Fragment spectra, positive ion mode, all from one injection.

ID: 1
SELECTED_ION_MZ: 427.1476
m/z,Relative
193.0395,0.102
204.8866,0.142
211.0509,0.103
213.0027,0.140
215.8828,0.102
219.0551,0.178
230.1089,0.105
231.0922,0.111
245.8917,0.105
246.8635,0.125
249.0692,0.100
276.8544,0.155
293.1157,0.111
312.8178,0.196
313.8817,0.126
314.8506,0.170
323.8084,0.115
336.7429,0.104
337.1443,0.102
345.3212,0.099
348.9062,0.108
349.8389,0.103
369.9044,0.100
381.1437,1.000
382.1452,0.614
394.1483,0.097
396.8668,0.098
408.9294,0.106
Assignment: Best ion formula, uncertain: C23H21F2N2O4+. A better scan would help confirm this. It comes off at 2.0 min.
Peaks: 337.1443 C21H21O4+ (C2F2N2 lost); 381.1437 C22H19F2N2O2+ (CH2O2 lost); 382.1452 C22H21FNO4+ (CFN lost); 394.1483 C23H21FNO4+ (FN lost)

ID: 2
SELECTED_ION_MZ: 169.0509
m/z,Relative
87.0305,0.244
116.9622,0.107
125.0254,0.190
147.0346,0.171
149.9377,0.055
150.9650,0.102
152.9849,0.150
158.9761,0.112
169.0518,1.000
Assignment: Best ion formula, uncertain: C8H9O4+. A better scan would help confirm this. It comes off at 2.2 min.

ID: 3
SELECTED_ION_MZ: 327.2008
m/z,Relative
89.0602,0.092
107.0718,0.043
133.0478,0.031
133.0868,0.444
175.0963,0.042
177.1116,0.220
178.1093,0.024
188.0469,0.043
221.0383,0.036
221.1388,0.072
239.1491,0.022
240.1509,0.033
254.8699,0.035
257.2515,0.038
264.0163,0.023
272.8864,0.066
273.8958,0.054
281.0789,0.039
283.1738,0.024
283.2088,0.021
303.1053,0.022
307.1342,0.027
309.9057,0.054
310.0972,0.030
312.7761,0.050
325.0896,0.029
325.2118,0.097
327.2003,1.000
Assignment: [M+H]+ of C14H30O8; best candidate, uncertain: heptaethylene glycol, OCCOCCOCCOCCOCCOCCOCCO. Likely class: Organooxygen compounds. It comes off at 2.4 min.
Peaks: 89.0602 C4H9O2+; 107.0718 C4H11O3+; 133.0478 C5H9O4+ (C9H22O4 lost); 133.0868 C6H13O3+ (C8H18O5 lost); 175.0963 C8H15O4+ (C6H16O4 lost); 177.1116 C8H17O4+ (C6H14O4 lost); 221.1388 C10H21O5+ (C4H10O3 lost); 239.1491 C10H23O6+ (C4H8O2 lost); 283.1738 C12H27O7+ (C2H4O lost); 327.2003 C14H31O8+ (precursor)
Ranked candidates for C14H30O8 [M+H]+: heptaethylene glycol, OCCOCCOCCOCCOCCOCCOCCO: 0.61; other: 0.39

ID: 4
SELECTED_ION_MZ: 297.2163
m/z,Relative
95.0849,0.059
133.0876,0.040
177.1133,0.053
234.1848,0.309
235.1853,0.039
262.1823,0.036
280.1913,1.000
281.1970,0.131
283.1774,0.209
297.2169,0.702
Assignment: Best ion formula, uncertain: C16H29N2O3+. Likely class: Carboxylic acids and derivatives. It comes off at 2.1 min.
Peaks: 95.0849 C7H11+; 234.1848 C15H24NO+ (CH5NO2 lost); 280.1913 C16H26NO3+ (NH3 lost); 297.2169 C16H29N2O3+ (precursor)

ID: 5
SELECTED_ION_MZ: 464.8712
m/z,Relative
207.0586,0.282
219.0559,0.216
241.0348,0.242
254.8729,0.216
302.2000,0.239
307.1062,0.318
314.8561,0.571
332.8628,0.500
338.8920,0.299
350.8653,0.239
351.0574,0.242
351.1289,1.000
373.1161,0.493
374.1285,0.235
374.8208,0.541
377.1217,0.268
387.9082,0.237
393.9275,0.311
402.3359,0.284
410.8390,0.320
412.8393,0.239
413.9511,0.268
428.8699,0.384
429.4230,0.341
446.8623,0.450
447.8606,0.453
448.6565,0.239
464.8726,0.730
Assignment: Losses from the precursor: H2O to 446.8623, 3 H2O to 410.8390. It comes off at 2.0 min.

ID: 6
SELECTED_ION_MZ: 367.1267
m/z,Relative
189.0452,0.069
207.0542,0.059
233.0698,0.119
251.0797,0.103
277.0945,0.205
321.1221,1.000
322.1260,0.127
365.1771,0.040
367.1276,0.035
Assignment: Losses from the precursor: CH2O2 to 321.1221. Candidate ion formulas, none certain: C18H18F3N2O3+ (score 0.22, explains 95%); C15H19N4O7+ (score 0.15, explains 95%); C18H20N2NaO5+ (score 0.08, explains 95%). It comes off at 2.1 min.

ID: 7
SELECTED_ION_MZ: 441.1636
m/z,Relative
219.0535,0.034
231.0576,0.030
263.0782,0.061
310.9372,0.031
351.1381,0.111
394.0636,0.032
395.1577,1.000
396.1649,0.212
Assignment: Losses from the precursor: CH2O2 to 395.1577. Candidate ion formulas, none certain: C23H25N2O7+ (score 0.51, explains 79%). Top candidate: [M+H]+ of C23H24N2O7. Under C23H25N2O7+: main product ions: 395.1577 C22H23N2O5+, 351.1381 C20H19N2O4+. It comes off at 2.3 min.

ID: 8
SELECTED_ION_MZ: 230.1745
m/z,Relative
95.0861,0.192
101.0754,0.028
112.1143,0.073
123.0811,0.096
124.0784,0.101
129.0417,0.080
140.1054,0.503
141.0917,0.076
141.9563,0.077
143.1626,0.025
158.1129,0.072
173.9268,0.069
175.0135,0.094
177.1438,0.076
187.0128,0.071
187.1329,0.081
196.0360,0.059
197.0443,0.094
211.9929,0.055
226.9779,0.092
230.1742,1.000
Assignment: Best ion formula, uncertain: C12H24NO3+. It comes off at 2.0 min.

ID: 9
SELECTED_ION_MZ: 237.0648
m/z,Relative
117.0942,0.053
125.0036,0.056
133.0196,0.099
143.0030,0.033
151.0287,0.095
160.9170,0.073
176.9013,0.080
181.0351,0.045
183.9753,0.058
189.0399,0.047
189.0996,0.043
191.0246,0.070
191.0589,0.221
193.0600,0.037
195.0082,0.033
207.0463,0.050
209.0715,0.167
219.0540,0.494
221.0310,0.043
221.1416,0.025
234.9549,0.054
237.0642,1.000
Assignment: Best ion formula, uncertain: C14H9N2O2+. A better scan would help confirm this. It comes off at 1.9 min.
Peaks: 191.0589 C13H7N2+ (CH2O2 lost); 209.0715 C13H9N2O+ (CO lost); 237.0642 C14H9N2O2+ (precursor)

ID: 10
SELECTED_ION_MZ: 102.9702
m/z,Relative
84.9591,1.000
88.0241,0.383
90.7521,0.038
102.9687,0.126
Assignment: Reads as inorganic or metal-containing ion. A better scan would help confirm this. It comes off at 2.3 min.

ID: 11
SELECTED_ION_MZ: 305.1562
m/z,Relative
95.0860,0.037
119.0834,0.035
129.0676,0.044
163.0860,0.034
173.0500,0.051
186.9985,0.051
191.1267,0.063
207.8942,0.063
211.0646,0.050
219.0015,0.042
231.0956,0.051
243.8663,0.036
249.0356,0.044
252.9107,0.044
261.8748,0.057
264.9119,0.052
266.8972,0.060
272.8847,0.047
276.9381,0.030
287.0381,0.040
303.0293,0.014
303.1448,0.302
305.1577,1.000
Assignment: Ion formula C12H26NaO7+; adduct and structure open. Another ion of the same compound would help confirm this. It comes off at 2.0 min.

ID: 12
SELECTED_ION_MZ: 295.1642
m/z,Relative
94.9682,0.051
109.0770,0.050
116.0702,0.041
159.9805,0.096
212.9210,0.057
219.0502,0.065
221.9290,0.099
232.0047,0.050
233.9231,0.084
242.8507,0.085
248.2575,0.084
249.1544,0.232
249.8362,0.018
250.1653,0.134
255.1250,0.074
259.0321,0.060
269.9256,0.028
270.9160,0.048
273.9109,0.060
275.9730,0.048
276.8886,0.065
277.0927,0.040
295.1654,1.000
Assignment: Best ion formula, uncertain: C15H23N2O4+. A better scan would help confirm this. It comes off at 2.0 min.

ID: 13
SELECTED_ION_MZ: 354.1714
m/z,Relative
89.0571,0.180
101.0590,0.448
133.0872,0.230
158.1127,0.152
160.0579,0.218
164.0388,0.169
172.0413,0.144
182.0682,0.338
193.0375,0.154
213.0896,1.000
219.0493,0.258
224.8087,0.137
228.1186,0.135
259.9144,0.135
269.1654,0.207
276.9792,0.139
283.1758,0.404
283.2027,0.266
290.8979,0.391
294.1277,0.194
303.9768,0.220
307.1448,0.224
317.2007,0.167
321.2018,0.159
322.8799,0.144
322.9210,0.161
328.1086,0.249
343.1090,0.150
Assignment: Best ion formula, uncertain: C21H24NO4+. Some main peaks are unassigned, so the spectrum may be mixed. It comes off at 2.2 min.

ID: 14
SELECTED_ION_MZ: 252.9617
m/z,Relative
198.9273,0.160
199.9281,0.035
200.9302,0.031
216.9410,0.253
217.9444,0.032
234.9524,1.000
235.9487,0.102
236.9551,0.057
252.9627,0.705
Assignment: Reads as inorganic or metal-containing ion. It comes off at 2.2 min.

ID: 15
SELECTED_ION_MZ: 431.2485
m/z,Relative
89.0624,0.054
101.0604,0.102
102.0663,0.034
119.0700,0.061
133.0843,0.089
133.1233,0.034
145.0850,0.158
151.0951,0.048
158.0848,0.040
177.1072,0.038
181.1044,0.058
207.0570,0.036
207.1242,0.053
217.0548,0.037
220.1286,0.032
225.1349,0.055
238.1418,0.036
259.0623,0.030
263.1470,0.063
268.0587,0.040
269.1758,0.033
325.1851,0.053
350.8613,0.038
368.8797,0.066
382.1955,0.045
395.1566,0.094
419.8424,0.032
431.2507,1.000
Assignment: Low-mass fragments fit 133.1233 C7H17O2+, 119.0700 C5H11O3+. It comes off at 2.3 min.

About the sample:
Organism: Homo sapiens
Mass spectrometer: maXis
This injection: material: facial skin swab; clinical group: healthy; extract: ethanol-water 1:1; method: C18 reverse phase, ESI positive, maXis
Title: Shiseido skin samples
